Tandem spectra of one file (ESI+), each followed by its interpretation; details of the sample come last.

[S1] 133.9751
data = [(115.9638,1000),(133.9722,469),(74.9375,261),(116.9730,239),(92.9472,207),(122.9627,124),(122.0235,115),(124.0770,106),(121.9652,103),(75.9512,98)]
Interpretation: Likely inorganic or metal-containing ion. Retention 618 s.

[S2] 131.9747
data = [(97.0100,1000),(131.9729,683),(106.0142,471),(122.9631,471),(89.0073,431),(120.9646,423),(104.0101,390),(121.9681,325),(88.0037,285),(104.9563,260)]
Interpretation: Likely inorganic or metal-containing ion. A better scan would help confirm this. Retention 619 s.

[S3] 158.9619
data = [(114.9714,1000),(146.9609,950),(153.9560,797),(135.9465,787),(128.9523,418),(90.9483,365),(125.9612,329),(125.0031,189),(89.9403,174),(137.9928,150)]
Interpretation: Likely inorganic or metal-containing ion. Retention 657 s.

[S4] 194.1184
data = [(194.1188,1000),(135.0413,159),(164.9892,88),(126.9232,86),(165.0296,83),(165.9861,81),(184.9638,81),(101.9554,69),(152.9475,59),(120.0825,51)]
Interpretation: Ion formula probably C11H16NO2+. A better scan would help confirm this. Retention 668 s.

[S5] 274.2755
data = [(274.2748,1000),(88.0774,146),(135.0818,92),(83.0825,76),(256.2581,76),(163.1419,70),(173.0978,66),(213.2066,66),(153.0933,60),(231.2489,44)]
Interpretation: Ion formula probably C16H36NO2+. Retention 716 s.

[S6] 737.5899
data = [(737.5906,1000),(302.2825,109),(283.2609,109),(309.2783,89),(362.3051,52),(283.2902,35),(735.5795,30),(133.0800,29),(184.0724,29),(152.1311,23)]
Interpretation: No confident match or formula. Retention 717 s.

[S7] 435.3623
data = [(98.9843,1000,"H4O4P+"),(116.9957,114),(165.0874,89),(172.1157,83),(209.1258,75),(92.9928,65),(224.1505,61),(149.1341,54),(145.0125,52),(83.0827,51)]
Interpretation: [M+H]+ of C24H51O4P; a weak lead is Tris(2-ethylhexyl)phosphate, CCCCC(CC)COP(=O)(OCC(CC)CCCC)OCC(CC)CCCC or something close to it. A better scan would help confirm this. Retention 718 s.
Ranked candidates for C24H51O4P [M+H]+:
Tris(2-ethylhexyl)phosphate, CCCCC(CC)COP(=O)(OCC(CC)CCCC)OCC(CC)CCCC: 35%
trioctyl phosphate, CCCCCCCCOP(=O)(OCCCCCCCC)OCCCCCCCC: 3%
not listed: 62%

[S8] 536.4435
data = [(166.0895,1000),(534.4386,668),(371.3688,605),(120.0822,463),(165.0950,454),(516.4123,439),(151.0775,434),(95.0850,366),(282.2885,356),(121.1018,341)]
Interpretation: Fragments with one fitting formula: 121.1018 C9H13+, 120.0822 C8H10N+, 95.0850 C7H11+. Possible markers: 120.0822 (phenylalanine immonium). Retention 722 s.

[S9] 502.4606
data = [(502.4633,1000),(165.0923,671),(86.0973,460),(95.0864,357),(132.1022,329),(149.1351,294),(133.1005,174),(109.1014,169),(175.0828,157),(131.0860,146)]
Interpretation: Fragments with one fitting formula: 165.0923 C10H13O2+, 131.0860 C10H11+, 109.1014 C8H13+, 95.0864 C7H11+, 86.0973 C5H12N+. Possible markers: 86.0973 (leucine or isoleucine immonium). Tentative formulas, best first: C33H60NO2+, score 0.32. Retention 726 s.

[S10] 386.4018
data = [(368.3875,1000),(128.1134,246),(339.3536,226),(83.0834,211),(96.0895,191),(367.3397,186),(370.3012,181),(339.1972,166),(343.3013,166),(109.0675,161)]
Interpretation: Ion formula probably C24H52NO2+. A better scan would help confirm this. Some main peaks are unassigned, so the spectrum may be mixed. Retention 727 s.

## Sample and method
Organism or sample type: Homo sapiens
MS platform: maXis
Extract: 90% ethanol
Material: feces (swab extract)
Dataset: AMG 500 09202016
